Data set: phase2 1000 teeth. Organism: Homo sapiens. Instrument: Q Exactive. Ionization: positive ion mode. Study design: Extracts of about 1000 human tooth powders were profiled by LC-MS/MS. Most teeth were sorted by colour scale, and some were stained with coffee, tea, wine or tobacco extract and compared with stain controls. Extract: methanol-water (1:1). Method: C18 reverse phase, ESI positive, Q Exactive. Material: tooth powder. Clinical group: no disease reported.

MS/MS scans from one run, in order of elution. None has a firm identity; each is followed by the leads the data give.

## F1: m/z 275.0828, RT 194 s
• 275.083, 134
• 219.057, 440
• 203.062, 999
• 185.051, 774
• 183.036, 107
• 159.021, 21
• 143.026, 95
Probably not a sample metabolite as such: calcium adduct ion, CaC13H17NO3+.

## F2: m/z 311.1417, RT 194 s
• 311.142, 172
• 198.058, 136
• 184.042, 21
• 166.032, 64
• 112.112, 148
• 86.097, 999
Tentative formulas, best first: C15H23N2O3S+, score 0.87. The first would be C15H22N2O3S as [M+H]+. Assuming C15H23N2O3S+: fragments: 198.058 C9H12NO2S+, 166.032 C8H8NOS+, 112.112 C7H14N+, 86.097 C5H12N+.

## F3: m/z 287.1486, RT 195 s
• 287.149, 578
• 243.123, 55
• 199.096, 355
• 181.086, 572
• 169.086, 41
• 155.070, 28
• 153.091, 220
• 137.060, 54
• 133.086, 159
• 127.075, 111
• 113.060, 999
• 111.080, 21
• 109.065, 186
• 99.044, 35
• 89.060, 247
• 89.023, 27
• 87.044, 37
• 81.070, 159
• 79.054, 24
Ion formula probably C14H23O6+. This spectrum alone may not be enough to confirm it.
Peak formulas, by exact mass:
- m/z 287.149 C14H23O6+ precursor
- m/z 243.123 C12H19O5+ loss of C2H4O
- m/z 199.096 C10H15O4+ loss of C4H8O2
- m/z 181.086 C10H13O3+ loss of C4H10O3
- m/z 169.086 C9H13O3+ loss of C5H10O3
- m/z 153.091 C9H13O2+ loss of C5H10O4
- m/z 137.060 C8H9O2+ loss of C6H14O4
- m/z 133.086 C6H13O3+ loss of C8H10O3
- m/z 127.075 C7H11O2+ loss of C7H12O4
- m/z 113.060 C6H9O2+ loss of C8H14O4
- m/z 109.065 C7H9O+ loss of C7H14O5
- m/z 89.060 C4H9O2+ loss of C10H14O4
- m/z 81.070 C6H9+
Chance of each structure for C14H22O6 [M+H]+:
- C=C(C)C(=O)OCCOCCOCCOC(=O)C(=C)C, p=0.37
- something else, p=0.63

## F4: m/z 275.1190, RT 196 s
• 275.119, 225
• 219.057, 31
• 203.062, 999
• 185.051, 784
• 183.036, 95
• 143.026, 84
C16H20O2P+; most likely C16H19O2P as [M+H]+. No structure assigned. Class: Benzene and substituted derivatives.
Peak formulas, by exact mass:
- m/z 275.119 C16H20O2P+ precursor
- m/z 143.026 C6H8O2P+ loss of C10H12
Chance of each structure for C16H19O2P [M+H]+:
- 1-diphenylphosphoryl-2-methylpropan-1-ol, CC(C)C(O)P(=O)(c1ccccc1)c1ccccc1, p=0.15
- [1-ethoxyethyl(phenyl)phosphoryl]benzene, CCOC(C)P(=O)(c1ccccc1)c1ccccc1, p=0.13
- something else, p=0.72

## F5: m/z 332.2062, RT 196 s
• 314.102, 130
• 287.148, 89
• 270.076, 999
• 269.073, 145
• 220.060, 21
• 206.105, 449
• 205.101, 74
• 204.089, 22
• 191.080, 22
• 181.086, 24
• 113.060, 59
Composition C16H30NO6+; not identified further. This scan alone may not settle the call. Some main peaks are unassigned, so the spectrum may be mixed.

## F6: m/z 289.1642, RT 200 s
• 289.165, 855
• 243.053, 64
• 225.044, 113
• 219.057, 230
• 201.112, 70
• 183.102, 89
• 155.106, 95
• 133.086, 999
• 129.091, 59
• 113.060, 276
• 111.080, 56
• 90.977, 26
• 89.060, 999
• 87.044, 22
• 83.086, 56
C14H25O6+; most likely C14H24O6 as [M+H]+. No structure assigned. Class: Carboxylic acids and derivatives. This scan alone may not settle the call.
Peak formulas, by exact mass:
- m/z 289.165 C14H25O6+ precursor
- m/z 201.112 C10H17O4+ loss of C4H8O2
- m/z 183.102 C10H15O3+ loss of C4H10O3
- m/z 155.106 C9H15O2+ loss of C5H10O4
- m/z 133.086 C6H13O3+ loss of C8H12O3
- m/z 129.091 C7H13O2+ loss of C7H12O4
- m/z 113.060 C6H9O2+ loss of C8H16O4
- m/z 111.080 C7H11O+ loss of C7H14O5
- m/z 89.060 C4H9O2+
- m/z 83.086 C6H11+

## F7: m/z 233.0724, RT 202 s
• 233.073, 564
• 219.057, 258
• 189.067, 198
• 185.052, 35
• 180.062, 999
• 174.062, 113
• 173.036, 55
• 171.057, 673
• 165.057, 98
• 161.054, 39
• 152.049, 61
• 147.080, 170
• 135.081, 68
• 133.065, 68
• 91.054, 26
Probably not a sample metabolite as such: calcium adduct ion, CaC11H15NO2+. This scan alone may not settle the call.

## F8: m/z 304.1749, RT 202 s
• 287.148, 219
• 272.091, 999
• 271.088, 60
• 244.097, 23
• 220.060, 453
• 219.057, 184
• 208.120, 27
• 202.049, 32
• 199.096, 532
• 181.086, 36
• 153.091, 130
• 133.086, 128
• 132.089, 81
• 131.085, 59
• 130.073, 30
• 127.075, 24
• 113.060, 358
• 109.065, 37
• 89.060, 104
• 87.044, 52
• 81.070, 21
C14H26NO6+; most likely C14H22O6 as [M+NH4]+. No structure assigned. Some main peaks are unassigned, so the spectrum may be mixed.
